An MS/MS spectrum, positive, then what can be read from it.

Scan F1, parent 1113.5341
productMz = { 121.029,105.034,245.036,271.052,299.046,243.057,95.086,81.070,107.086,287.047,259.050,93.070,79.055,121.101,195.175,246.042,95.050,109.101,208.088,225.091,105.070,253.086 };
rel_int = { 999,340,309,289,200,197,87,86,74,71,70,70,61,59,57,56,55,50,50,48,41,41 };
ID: Low-mass fragments fit 121.101 C9H13+, 107.086 C8H11+, 95.086 C7H11+, 95.050 C6H7O+, 93.070 C7H9+, 81.070 C6H9+, 79.055 C6H7+. Retention 552 s.

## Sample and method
Organism: Euphorbiaceae
Acquired on: Q-Exactive Plus
Preparation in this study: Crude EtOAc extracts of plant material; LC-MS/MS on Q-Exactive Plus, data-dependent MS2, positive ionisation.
Setting: New Caledonia
Method: Q-Exactive Plus, ddMS2, positive mode
Extract: ethyl acetate
Material: plant crude extract
Title: New Caledonian Euphorbiaceae part2
